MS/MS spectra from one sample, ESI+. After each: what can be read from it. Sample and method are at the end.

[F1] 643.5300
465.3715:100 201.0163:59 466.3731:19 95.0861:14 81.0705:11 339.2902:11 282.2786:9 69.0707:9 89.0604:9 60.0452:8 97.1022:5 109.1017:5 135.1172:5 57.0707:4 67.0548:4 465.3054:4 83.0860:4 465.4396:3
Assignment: Fragments with one fitting formula: 95.0861 C7H11+, 89.0604 C4H9O2+, 81.0705 C6H9+. Retention time: 8.0 min.

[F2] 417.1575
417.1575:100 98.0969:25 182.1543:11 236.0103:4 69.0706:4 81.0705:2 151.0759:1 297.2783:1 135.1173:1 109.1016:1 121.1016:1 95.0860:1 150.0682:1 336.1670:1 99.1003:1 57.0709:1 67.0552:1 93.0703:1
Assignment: Fragments with one fitting formula: 151.0759 C9H11O2+, 135.1173 C10H15+, 98.0969 C6H12N+, 81.0705 C6H9+. Retention time: 8.0 min.

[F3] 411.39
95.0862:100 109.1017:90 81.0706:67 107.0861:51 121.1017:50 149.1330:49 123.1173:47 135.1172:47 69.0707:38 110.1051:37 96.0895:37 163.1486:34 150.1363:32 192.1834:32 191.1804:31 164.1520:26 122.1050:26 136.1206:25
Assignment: Fragments with one fitting formula: 163.1486 C12H19+, 149.1330 C11H17+, 135.1172 C10H15+, 123.1173 C9H15+, 121.1017 C9H13+, 109.1017 C8H13+, 107.0861 C8H11+, 95.0862 C7H11+. Retention time: 8.0 min.

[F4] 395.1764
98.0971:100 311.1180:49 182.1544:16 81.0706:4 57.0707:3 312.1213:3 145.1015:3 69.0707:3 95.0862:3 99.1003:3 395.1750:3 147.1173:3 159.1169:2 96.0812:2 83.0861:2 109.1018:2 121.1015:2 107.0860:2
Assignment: Fragments with one fitting formula: 98.0971 C6H12N+. Retention time: 8.0 min.

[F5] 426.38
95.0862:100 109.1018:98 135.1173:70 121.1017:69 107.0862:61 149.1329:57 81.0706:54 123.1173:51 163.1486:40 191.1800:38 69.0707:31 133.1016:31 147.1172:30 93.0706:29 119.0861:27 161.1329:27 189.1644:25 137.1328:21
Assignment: Fragments with one fitting formula: 163.1486 C12H19+, 161.1329 C12H17+, 149.1329 C11H17+, 147.1172 C11H15+, 137.1328 C10H17+, 135.1173 C10H15+, 133.1016 C10H13+, 123.1173 C9H15+, 121.1017 C9H13+, 119.0861 C9H11+, 109.1018 C8H13+, 107.0862 C8H11+, 95.0862 C7H11+, 93.0706 C7H9+. Retention time: 8.0 min.

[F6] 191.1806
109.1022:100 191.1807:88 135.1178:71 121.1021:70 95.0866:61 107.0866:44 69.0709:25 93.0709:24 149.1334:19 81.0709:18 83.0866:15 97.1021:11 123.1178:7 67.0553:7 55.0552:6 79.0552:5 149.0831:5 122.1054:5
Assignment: Not annotated. Retention time: 8.0 min.

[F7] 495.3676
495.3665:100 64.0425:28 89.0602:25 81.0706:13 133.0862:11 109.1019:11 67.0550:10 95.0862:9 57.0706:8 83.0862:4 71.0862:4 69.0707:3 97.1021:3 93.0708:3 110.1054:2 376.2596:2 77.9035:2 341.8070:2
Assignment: Fragments with one fitting formula: 133.0862 C6H13O3+, 95.0862 C7H11+, 89.0602 C4H9O2+. Retention time: 8.1 min.

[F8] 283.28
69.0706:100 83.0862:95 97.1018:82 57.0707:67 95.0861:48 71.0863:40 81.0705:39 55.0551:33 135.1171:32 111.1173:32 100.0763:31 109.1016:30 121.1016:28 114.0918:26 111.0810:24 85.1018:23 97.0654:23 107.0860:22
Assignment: Fragments with one fitting formula: 83.0862 C6H11+, 81.0705 C6H9+. Retention time: 8.1 min.

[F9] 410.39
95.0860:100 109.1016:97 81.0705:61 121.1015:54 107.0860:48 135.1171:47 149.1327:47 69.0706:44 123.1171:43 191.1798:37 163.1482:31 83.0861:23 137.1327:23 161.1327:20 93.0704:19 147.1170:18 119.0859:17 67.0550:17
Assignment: Fragments with one fitting formula: 163.1482 C12H19+, 161.1327 C12H17+, 149.1327 C11H17+, 147.1170 C11H15+, 137.1327 C10H17+, 135.1171 C10H15+, 123.1171 C9H15+, 121.1015 C9H13+, 119.0859 C9H11+, 109.1016 C8H13+, 107.0860 C8H11+, 95.0860 C7H11+, 93.0704 C7H9+, 83.0861 C6H11+, 81.0705 C6H9+. Retention time: 8.1 min.

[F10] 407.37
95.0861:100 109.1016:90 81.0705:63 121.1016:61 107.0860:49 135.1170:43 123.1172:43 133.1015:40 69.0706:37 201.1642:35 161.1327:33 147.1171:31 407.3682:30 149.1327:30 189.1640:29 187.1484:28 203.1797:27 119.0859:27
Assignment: Fragments with one fitting formula: 161.1327 C12H17+, 149.1327 C11H17+, 147.1171 C11H15+, 135.1170 C10H15+, 133.1015 C10H13+, 123.1172 C9H15+, 121.1016 C9H13+, 119.0859 C9H11+, 109.1016 C8H13+, 107.0860 C8H11+, 95.0861 C7H11+, 81.0705 C6H9+. Retention time: 8.1 min.

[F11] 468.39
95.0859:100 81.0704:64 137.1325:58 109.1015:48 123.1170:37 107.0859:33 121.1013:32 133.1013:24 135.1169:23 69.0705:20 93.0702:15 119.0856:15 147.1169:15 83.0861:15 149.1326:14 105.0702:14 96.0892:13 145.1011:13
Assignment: Fragments with one fitting formula: 149.1326 C11H17+, 147.1169 C11H15+, 145.1011 C11H13+, 137.1325 C10H17+, 135.1169 C10H15+, 133.1013 C10H13+, 123.1170 C9H15+, 121.1013 C9H13+, 119.0856 C9H11+, 109.1015 C8H13+, 107.0859 C8H11+, 105.0702 C8H9+, 95.0859 C7H11+, 93.0702 C7H9+, 83.0861 C6H11+, 81.0704 C6H9+, 69.0705 C5H9+. Retention time: 8.1 min.

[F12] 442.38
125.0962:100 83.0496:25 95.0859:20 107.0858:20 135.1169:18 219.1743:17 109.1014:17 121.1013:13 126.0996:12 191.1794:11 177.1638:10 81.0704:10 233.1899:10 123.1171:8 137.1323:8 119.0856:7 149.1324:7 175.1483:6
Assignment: Fragments with one fitting formula: 149.1324 C11H17+, 137.1323 C10H17+, 135.1169 C10H15+, 125.0962 C8H13O+, 123.1171 C9H15+, 121.1013 C9H13+, 119.0856 C9H11+, 109.1014 C8H13+, 107.0858 C8H11+, 95.0859 C7H11+, 83.0496 C5H7O+, 81.0704 C6H9+. Retention time: 8.1 min.

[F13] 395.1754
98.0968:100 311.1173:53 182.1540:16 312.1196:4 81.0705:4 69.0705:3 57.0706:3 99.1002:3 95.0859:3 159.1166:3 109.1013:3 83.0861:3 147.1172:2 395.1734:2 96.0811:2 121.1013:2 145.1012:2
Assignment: Fragments with one fitting formula: 98.0968 C6H12N+. Retention time: 8.1 min.

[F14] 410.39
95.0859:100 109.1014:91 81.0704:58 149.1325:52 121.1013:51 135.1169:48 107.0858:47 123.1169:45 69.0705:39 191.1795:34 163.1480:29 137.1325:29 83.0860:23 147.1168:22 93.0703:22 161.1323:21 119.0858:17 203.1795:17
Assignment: Fragments with one fitting formula: 163.1480 C12H19+, 161.1323 C12H17+, 149.1325 C11H17+, 147.1168 C11H15+, 137.1325 C10H17+, 135.1169 C10H15+, 123.1169 C9H15+, 121.1013 C9H13+, 119.0858 C9H11+, 109.1014 C8H13+, 107.0858 C8H11+, 95.0859 C7H11+, 93.0703 C7H9+, 83.0860 C6H11+, 81.0704 C6H9+, 69.0705 C5H9+. Retention time: 8.2 min.

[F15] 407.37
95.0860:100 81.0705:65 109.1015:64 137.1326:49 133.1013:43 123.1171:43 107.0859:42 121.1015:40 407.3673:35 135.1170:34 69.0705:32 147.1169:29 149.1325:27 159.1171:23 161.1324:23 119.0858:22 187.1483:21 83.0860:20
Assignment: Fragments with one fitting formula: 161.1324 C12H17+, 159.1171 C12H15+, 149.1325 C11H17+, 147.1169 C11H15+, 137.1326 C10H17+, 135.1170 C10H15+, 133.1013 C10H13+, 123.1171 C9H15+, 121.1015 C9H13+, 119.0858 C9H11+, 109.1015 C8H13+, 107.0859 C8H11+, 95.0860 C7H11+, 83.0860 C6H11+, 81.0705 C6H9+, 69.0705 C5H9+. Retention time: 8.2 min.

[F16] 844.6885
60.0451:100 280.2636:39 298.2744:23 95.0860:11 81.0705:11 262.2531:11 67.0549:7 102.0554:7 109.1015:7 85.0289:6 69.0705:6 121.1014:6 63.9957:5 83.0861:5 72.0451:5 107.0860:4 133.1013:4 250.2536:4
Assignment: Fragments with one fitting formula: 121.1014 C9H13+, 109.1015 C8H13+, 102.0554 C4H8NO2+, 95.0860 C7H11+, 85.0289 C4H5O2+, 83.0861 C6H11+, 81.0705 C6H9+, 69.0705 C5H9+, 67.0549 C5H7+. Retention time: 8.2 min.

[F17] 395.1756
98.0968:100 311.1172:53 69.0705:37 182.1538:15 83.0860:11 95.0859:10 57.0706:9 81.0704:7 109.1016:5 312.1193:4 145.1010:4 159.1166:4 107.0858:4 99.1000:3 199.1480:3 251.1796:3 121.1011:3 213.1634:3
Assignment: Fragments with one fitting formula: 98.0968 C6H12N+, 95.0859 C7H11+, 83.0860 C6H11+, 81.0704 C6H9+, 69.0705 C5H9+. Retention time: 8.2 min.

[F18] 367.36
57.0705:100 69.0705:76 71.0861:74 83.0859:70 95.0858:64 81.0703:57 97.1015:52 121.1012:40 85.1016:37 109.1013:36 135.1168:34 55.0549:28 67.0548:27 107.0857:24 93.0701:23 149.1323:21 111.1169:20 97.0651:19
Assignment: Fragments with one fitting formula: 149.1323 C11H17+, 135.1168 C10H15+, 121.1012 C9H13+, 111.1169 C8H15+, 109.1013 C8H13+, 107.0857 C8H11+, 97.1015 C7H13+, 97.0651 C6H9O+, 95.0858 C7H11+, 93.0701 C7H9+, 85.1016 C6H13+, 83.0859 C6H11+, 81.0703 C6H9+, 71.0861 C5H11+, 69.0705 C5H9+, 67.0548 C5H7+. Retention time: 8.2 min.

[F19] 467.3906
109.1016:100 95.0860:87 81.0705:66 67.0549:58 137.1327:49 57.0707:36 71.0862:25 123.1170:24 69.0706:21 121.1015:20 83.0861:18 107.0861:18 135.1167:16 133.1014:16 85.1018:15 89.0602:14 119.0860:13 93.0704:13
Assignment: Fragments with one fitting formula: 137.1327 C10H17+, 135.1167 C10H15+, 133.1014 C10H13+, 123.1170 C9H15+, 121.1015 C9H13+, 119.0860 C9H11+, 109.1016 C8H13+, 107.0861 C8H11+, 95.0860 C7H11+, 93.0704 C7H9+, 89.0602 C4H9O2+, 85.1018 C6H13+, 83.0861 C6H11+, 81.0705 C6H9+, 71.0862 C5H11+. Retention time: 8.2 min.

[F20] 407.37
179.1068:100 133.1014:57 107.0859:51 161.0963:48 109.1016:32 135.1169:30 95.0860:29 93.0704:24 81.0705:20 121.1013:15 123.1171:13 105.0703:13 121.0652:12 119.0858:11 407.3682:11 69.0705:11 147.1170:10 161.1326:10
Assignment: Fragments with one fitting formula: 161.1326 C12H17+, 147.1170 C11H15+, 135.1169 C10H15+, 133.1014 C10H13+, 123.1171 C9H15+, 121.1013 C9H13+, 121.0652 C8H9O+, 119.0858 C9H11+, 109.1016 C8H13+, 107.0859 C8H11+, 105.0703 C8H9+, 95.0860 C7H11+, 93.0704 C7H9+, 81.0705 C6H9+, 69.0705 C5H9+. Retention time: 8.2 min.

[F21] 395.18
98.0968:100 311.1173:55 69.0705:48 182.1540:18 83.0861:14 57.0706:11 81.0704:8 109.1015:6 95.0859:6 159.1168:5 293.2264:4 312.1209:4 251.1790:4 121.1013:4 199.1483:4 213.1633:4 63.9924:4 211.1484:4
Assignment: Fragments with one fitting formula: 159.1168 C12H15+, 109.1015 C8H13+, 98.0968 C6H12N+, 95.0859 C7H11+, 83.0861 C6H11+, 81.0704 C6H9+, 69.0705 C5H9+. Retention time: 8.2 min.

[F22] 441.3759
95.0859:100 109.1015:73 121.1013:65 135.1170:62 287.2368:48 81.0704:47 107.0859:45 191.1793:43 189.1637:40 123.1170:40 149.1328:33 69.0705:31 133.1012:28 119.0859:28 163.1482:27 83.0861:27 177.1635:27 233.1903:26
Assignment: Fragments with one fitting formula: 163.1482 C12H19+, 149.1328 C11H17+, 135.1170 C10H15+, 133.1012 C10H13+, 123.1170 C9H15+, 121.1013 C9H13+, 119.0859 C9H11+, 109.1015 C8H13+, 107.0859 C8H11+, 95.0859 C7H11+, 83.0861 C6H11+, 81.0704 C6H9+, 69.0705 C5H9+. Retention time: 8.2 min.

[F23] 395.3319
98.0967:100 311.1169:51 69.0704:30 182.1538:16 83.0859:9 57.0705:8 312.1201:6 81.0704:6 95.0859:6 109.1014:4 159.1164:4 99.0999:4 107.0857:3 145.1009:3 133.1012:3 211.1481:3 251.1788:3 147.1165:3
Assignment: Fragments with one fitting formula: 98.0967 C6H12N+, 95.0859 C7H11+, 83.0859 C6H11+, 81.0704 C6H9+, 69.0704 C5H9+. Retention time: 8.2 min.

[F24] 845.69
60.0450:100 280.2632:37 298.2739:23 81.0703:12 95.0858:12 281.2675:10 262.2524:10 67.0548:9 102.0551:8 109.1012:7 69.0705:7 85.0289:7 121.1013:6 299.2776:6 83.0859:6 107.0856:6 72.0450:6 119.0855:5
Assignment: Likely the lipid HexCer 42:1;O4 (C48H93NO10, [M+H]+). What was isolated is the M+1 isotope of that ion. (p = 0.75). Retention time: 8.2 min.

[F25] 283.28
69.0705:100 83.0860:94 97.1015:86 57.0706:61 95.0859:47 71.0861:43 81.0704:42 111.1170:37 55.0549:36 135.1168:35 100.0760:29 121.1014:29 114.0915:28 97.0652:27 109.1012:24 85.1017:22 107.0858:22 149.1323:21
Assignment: Fragments with one fitting formula: 83.0860 C6H11+, 81.0704 C6H9+, 71.0861 C5H11+, 69.0705 C5H9+. Retention time: 8.2 min.

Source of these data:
Source: Euphorbiaceae
MS platform: Q-Exactive Plus
Preparation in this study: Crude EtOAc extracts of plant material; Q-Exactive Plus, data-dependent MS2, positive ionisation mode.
Material: plant crude extract
Extract: ethyl acetate
Method: Q-Exactive Plus, ddMS2, positive mode
Setting: New Caledonia
Study: New Caledonian Euphorbiaceae part1
Tags: euphorbiaceae, new-caledonia
MassIVE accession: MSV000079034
